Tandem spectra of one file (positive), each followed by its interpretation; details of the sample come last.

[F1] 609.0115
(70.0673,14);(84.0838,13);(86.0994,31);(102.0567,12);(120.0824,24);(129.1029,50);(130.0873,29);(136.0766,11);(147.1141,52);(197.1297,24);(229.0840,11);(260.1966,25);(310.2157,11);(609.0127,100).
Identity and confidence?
Small ions: 120.0824 C8H10N+, 102.0567 C4H8NO2+. Often a marker: 120.0824 (phenylalanine immonium); isomers are possible. Elutes at 222 s.

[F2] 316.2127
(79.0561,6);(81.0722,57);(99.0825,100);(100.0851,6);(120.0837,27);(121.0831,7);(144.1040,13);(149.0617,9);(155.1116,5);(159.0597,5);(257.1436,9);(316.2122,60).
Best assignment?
Best ion formula, uncertain: C16H30NO5+. The call may need more than this one scan. Much of the strong signal is not assigned to this ion. Elutes at 192 s.

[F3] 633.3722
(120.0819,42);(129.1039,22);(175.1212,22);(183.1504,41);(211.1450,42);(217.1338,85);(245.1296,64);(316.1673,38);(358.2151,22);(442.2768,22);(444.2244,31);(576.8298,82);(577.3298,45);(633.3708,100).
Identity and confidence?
Small ions: 129.1039 C6H13N2O+, 120.0819 C8H10N+. Often a marker: 120.0819 (phenylalanine immonium); isomers are possible. Elutes at 215 s.

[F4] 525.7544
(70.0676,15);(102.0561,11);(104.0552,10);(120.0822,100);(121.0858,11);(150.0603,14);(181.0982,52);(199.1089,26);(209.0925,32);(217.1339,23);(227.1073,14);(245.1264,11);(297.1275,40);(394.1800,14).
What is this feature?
Small ions: 120.0822 C8H10N+, 102.0561 C4H8NO2+. Often a marker: 120.0822 (phenylalanine immonium); isomers are possible. Elutes at 191 s.

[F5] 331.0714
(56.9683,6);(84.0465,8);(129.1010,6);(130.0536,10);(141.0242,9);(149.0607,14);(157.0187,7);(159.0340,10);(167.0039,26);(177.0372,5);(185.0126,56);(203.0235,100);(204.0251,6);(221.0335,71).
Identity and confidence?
Neutral losses: C6H10O4 to 185.0126. Ranked ion formulas (unconfirmed): C11H15N4O6S+ (score 0.28, explains 86%). Elutes at 50 s.

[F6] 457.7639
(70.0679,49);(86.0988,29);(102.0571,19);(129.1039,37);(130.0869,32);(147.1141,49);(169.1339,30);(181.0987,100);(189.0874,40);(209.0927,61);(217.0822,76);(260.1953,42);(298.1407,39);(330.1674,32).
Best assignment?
Small ions: 129.1039 C6H13N2O+. Elutes at 192 s.

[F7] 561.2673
(133.0661,6) = C9H9O+;(136.0780,25);(141.1000,6);(169.0974,5);(230.1137,100);(231.1170,12);(233.1313,30) = C13H17N2O2+;(261.1237,38);(262.1291,10);(301.1506,16);(314.1514,9) = C17H20N3O3+;(332.1609,11);(398.2064,12) = C17H28N5O6+;(561.2647,21) = C26H37N6O8+ precursor.
Which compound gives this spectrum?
Best ion formula, uncertain: C26H37N6O8+. Elutes at 96 s.
Possible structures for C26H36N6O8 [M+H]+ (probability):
  CC(NC(=O)C1CCCN1C(=O)C(N)Cc1ccc(O)cc1)C(=O)NCC(=O)NCC(=O)N1CCCC1C(=O)O (in silico): 11%
  CC(NC(=O)C(Cc1ccc(O)cc1)NC(=O)C1CCCN1)C(=O)NC(CC(N)=O)C(=O)N1CCCC1C(=O)O (in silico): 5%
  other: 84%

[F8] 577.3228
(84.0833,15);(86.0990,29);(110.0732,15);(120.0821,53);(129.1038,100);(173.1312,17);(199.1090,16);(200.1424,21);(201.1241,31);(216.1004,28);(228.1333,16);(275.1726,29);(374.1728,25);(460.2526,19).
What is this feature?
Small ions: 129.1038 C6H13N2O+, 120.0821 C8H10N+. Often a marker: 120.0821 (phenylalanine immonium); isomers are possible. Elutes at 213 s.

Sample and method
Organism: Mus musculus
MS platform: impact
This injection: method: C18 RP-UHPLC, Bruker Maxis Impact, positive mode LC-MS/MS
Keywords: GNPS, Metabolomics, mus musculus
